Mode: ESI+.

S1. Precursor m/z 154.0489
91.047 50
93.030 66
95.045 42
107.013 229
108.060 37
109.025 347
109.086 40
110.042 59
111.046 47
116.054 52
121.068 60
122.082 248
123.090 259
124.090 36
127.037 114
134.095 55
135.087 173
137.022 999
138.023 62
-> Precursor loses NH3 to 137.022, HCN to 127.037, CH3NO to 109.025. Retention 54 s.

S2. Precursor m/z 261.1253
91.052 356 C2H7N2O2+
96.045 97 C5H6NO+
98.057 86
101.062 91
107.048 999 C7H7O+
108.051 155
110.057 80
117.034 99 C8H5O+
119.045 112 C3H7N2O3+
120.081 224 C8H10N+
122.063 82
123.032 80
125.066 125
130.064 276 C9H8N+
136.075 887 C8H10NO+
137.079 117
147.054 112 C8H7N2O+
154.075 300
155.085 138 C12H11+
158.063 95
164.073 82
175.100 104
188.109 127 C12H14NO+ (loss of C2H3NO2)
197.120 119
203.082 142 C11H11N2O2+ (loss of C3H6O)
242.111 101
245.093 117 C13H13N2O3+ (loss of CH4)
261.127 151
-> [M+H]+ of C14H16N2O3; probably cyclo(tyrosyl-prolyl), O=C1NC(Cc2ccc(O)cc2)C(=O)N2CCCC12 or a near isomer. Class: Carboxylic acids and derivatives. Retention 67 s.
Possible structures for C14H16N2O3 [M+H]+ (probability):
  cyclo(tyrosyl-prolyl), O=C1NC(Cc2ccc(O)cc2)C(=O)N2CCCC12 0.80
  O=C1NC2CCCN(C2=O)C1Cc1ccc(O)cc1 0.08
  O=C1CN2C(=O)C(CCC2Cc2ccc(O)cc2)N1 0.05
  none of these 0.07

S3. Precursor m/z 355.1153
91.051 66
93.068 59 C7H9+
115.031 43
121.064 999 C8H9O+
136.077 45
138.090 118
155.051 100
161.081 64
163.035 74
173.061 46 C11H9O2+
180.096 96
192.035 63
210.049 46
217.097 73
220.030 76
222.085 45
248.081 86
252.082 44
260.082 43
275.108 71 C19H15O2+ (loss of CH4O4)
276.085 126
277.085 124 C18H13O3+ (loss of C2H6O3)
280.082 58
291.102 390 C19H15O3+ (loss of CH2O2 + H2O)
292.107 124
294.109 45
319.099 59 C20H15O4+ (loss of 2 H2O)
323.100 45
-> Ion formula probably C20H19O6+. This scan alone may not settle the call. Retention 76 s.
Possible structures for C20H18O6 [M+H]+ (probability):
  Viridiol, COC1C(O)c2coc3c2C(C)(c2ccc4c(c2C3=O)CCC4=O)C1O 0.10
  B-norviridiol lactone, COC1C(O)c2coc(=O)c3c2C(C)(c2ccc4c(c2-3)CCC4=O)C1O 0.03
  none of these 0.87

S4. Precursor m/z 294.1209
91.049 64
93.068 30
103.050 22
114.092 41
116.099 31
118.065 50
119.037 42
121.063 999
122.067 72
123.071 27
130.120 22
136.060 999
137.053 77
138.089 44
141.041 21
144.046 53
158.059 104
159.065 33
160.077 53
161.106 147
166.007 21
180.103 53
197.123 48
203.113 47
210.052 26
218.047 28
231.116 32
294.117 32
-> No confident match or formula. Retention 78 s.

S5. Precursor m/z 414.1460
96.078 89
105.067 87 C3H9N2O2+
121.054 149
123.079 131
135.049 83 C5H11O2S+
155.057 82
165.017 108 C8H5O4+
180.035 264
183.034 85
198.045 215
211.143 477 C11H19N2O2+
217.069 117
218.106 115
232.067 133
234.077 108
240.154 108
246.094 183
249.063 430
264.093 999
265.091 314
266.084 110
267.086 82
282.111 435
283.107 87
323.108 85 C15H19N2O4S+ (loss of CH5N3O2)
338.108 90
366.123 80 C15H20N5O4S+ (loss of CH4O2)
383.180 90
-> Ion C16H24N5O6S+, likely [M+H]+ of C16H23N5O6S; structure open. Class: Purine nucleosides. This scan alone may not settle the call. Retention 100 s.

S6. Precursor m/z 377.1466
98.054 43
145.095 37
155.150 52
172.085 75
175.087 50 C10H11N2O+
183.146 51
198.062 82
211.145 569
212.144 85 C15H18N+
216.076 111 C11H10N3O2+
228.115 40 C13H14N3O+
241.091 65 C9H13N4O4+
243.088 999
244.087 121 C16H10N3+
247.133 61 C15H19O3+
254.096 42
265.114 43
278.093 51 C16H12N3O2+ (loss of CH9NO4)
279.101 65
285.121 50
286.103 72 C11H16N3O6+ (loss of C6H5N)
295.095 78
315.115 40
317.130 43
331.122 98
359.130 103
375.134 40
377.148 505 precursor
-> Likely Riboflavin, Cc1cc2nc3c(=O)[nH]c(=O)nc-3n(CC(O)C(O)C(O)CO)c2cc1C (C17H20N4O6, [M+H]+). Class: Pteridines and derivatives. Retention 101 s.
Possible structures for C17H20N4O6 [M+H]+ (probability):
  Riboflavin, Cc1cc2nc3c(=O)[nH]c(=O)nc-3n(CC(O)C(O)C(O)CO)c2cc1C 0.71
  Cc1cc2nc(-c3nnco3)c(=O)n(CC(O)C(O)C(O)CO)c2cc1C 0.08
  Cc1cc2nc3[nH]c(=O)n(CC(O)C(O)C(O)CO)c(=O)c3nc2cc1C 0.06
  Cc1cc(CC(O)C(O)C(O)CO)c2nc3[nH]c(=O)[nH]c(=O)c3nc2c1C 0.04
  Cc1cc2nc3c(=O)[nH]c(=O)[nH]c3nc2cc1CCC(O)C(O)C(O)CO 0.04
  none of these 0.07

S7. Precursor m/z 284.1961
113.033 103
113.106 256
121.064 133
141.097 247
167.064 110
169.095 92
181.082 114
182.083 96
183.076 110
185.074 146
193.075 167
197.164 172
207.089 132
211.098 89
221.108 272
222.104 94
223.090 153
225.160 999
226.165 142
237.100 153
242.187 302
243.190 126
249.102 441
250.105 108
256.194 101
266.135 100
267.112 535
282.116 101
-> Small ions: 113.106 C6H13N2+, 113.033 C4H5N2O2+. Retention 102 s.

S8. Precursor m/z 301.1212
130.065 37
136.076 37
157.078 33
167.057 117
169.085 44 C9H13O3+
185.072 212 C11H9N2O+
193.075 79 C13H9N2+
206.086 35
207.094 62
208.094 34
211.087 729 C13H11N2O+ (loss of C3H6O3)
212.089 85
213.073 40
219.093 69 C15H11N2+ (loss of CH6O4)
222.075 87 C11H12NO4+ (loss of C5H5N)
223.088 57 C14H11N2O+ (loss of C2H6O3)
235.089 173 C15H11N2O+ (loss of CH6O3)
236.096 101
237.101 50
239.083 290 C14H11N2O2+ (loss of C2H6O2)
240.086 56
247.090 152
248.084 34
265.098 171 C16H13N2O2+ (loss of 2 H2O)
266.099 40
283.109 999 C16H15N2O3+ (loss of H2O)
284.115 220
285.109 38
-> Tentatively 3,4,5-trihydroxy-1-(9H-pyrido[3,4-b]indol-1-yl)pentan-1-one, O=C(CC(O)C(O)CO)c1nccc2c1[nH]c1ccccc12 (C16H16N2O4, [M+H]+). Retention 104 s.
Possible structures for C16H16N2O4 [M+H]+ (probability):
  3,4,5-trihydroxy-1-(9H-pyrido[3,4-b]indol-1-yl)pentan-1-one, O=C(CC(O)C(O)CO)c1nccc2c1[nH]c1ccccc12 0.52
  3,4,5-trihydroxy-2-(9H-pyrido[3,4-b]indol-1-yl)pentanal, O=CC(c1nccc2c1[nH]c1ccccc12)C(O)C(O)CO 0.04
  none of these 0.44

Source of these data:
Sample origin: Streptomyces sp. QL37
MS platform: microTOF LC
Preparation in this study: Culture extracts diluted 1:10 and analysed by microTOF LC-MS; media controls diluted 1:10 or 1:100.
Sample: genotype: overexpression of lugOIV under ermE promoter; medium: R5 medium
Study: Streptomyces species QL37 standards
